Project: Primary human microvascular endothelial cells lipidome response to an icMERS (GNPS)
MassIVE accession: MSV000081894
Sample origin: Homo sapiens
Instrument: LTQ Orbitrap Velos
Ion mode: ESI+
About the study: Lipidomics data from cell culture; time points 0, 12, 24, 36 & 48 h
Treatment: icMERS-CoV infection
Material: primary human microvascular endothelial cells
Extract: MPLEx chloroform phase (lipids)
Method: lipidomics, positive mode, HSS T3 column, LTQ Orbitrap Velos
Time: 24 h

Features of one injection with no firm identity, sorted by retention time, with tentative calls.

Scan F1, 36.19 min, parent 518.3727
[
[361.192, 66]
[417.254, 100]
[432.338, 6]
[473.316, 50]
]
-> Neutral losses: C2H7N to 473.316. Tentative formulas, best first: C31H53NO3P+ (score 0.15, explains 93%). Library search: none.

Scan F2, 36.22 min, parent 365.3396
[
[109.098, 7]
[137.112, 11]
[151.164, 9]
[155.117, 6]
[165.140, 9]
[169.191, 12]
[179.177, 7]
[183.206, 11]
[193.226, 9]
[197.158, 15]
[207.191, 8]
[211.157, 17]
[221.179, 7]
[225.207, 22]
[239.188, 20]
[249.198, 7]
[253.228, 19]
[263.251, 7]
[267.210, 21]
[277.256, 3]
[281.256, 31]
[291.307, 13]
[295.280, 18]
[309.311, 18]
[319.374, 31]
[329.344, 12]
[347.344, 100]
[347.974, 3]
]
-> Composition C24H45O2+; not identified further. This scan alone may not settle the call. Some main peaks are unassigned, so the spectrum may be mixed.

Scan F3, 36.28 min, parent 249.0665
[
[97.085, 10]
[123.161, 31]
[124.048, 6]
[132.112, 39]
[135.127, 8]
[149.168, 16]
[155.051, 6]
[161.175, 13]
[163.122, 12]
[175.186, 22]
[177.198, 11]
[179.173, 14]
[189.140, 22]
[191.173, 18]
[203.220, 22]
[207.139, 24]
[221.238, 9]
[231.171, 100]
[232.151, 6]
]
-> Composition C13H14O3P+; not identified further. This scan alone may not settle the call.

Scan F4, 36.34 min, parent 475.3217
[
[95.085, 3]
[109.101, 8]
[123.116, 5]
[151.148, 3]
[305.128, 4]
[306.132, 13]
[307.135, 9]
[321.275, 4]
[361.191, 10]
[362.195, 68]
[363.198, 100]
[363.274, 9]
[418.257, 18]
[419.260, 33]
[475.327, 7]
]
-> Neutral losses: C4H8 to 419.260. By mass alone: 123.116 C9H15+, 109.101 C8H13+. No formula scored well. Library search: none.

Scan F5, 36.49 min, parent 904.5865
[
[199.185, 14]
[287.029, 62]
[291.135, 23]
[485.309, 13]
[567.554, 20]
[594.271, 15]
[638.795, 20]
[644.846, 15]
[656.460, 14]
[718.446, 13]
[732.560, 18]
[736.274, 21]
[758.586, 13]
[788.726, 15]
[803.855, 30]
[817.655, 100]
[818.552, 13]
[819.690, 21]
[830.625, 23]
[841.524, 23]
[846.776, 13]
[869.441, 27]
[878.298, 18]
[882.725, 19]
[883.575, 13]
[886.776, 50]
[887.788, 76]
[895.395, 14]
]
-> Ion formula probably C47H87NO13P+. Some main peaks are unassigned, so the spectrum may be mixed.

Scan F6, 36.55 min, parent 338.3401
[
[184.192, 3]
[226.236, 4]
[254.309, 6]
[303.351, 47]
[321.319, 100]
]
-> Composition C22H44NO+; not identified further. This scan alone may not settle the call. Some main peaks are unassigned, so the spectrum may be mixed.

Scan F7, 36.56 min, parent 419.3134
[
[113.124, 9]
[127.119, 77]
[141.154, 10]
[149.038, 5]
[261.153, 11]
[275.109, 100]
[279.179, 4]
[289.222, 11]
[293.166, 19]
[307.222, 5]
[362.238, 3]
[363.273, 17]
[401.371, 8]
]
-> Ion formula probably C26H43O4+. This scan alone may not settle the call. Some main peaks are unassigned, so the spectrum may be mixed.

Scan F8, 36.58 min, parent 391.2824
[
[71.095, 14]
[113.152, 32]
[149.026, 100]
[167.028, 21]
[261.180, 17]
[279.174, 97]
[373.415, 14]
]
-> Ion formula probably C24H39O4+. Some main peaks are unassigned, so the spectrum may be mixed.

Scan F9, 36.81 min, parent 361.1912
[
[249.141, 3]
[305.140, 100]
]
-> Ion formula probably C21H30O3P+. This scan alone may not settle the call.

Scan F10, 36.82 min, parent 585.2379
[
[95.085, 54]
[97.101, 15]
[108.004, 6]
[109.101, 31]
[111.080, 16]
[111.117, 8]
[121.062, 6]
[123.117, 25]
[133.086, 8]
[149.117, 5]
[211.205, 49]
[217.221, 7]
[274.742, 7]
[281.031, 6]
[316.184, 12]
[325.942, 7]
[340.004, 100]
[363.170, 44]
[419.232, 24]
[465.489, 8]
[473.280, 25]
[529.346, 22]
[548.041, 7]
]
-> By mass alone: 149.117 C7H17O3+, 123.117 C9H15+, 111.117 C8H15+, 111.080 C7H11O+, 109.101 C8H13+, 97.101 C7H13+, 95.085 C7H11+. No formula scored well. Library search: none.

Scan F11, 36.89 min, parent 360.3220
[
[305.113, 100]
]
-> Composition C22H43NNaO+; not identified further. This ion alone may not settle the call. Some main peaks are unassigned, so the spectrum may be mixed.

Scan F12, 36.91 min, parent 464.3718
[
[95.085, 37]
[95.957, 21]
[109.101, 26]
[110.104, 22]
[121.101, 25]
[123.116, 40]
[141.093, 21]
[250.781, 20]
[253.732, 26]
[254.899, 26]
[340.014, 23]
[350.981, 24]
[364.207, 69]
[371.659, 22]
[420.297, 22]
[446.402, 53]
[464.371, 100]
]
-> Ion formula probably C28H50NO4+. This scan alone may not settle the call.

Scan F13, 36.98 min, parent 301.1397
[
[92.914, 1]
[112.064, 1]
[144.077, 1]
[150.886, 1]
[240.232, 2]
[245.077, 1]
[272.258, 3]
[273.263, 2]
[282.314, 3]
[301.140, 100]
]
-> Ion formula probably C16H22NaO4+.

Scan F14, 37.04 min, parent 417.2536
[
[305.129, 15] "C17H22O3P+"
[361.191, 100] "C21H30O3P+ loss of C4H8"
[417.254, 15] "precursor"
]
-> Likely formula C25H37O3P ([M+H]+, ion C25H38O3P+). Likely class: Benzene and substituted derivatives.
Ranked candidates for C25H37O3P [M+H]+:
- CC(C)(C)c1ccc(OP(C)(=O)Oc2ccc(C(C)(C)C)cc2C(C)(C)C)cc1 (in silico): 8%
- Cc1ccc(OP(O)Oc2ccc(C(C)(C)C)cc2C(C)(C)C)c(C(C)(C)C)c1: 5%
- Cc1cc(C(C)(C)C)ccc1OP(O)Oc1ccc(C(C)(C)C)cc1C(C)(C)C: 4%
- not listed: 83%

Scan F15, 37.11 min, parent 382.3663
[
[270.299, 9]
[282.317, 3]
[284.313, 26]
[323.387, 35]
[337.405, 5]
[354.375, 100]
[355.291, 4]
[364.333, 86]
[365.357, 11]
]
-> Ion formula probably C24H48NO2+.
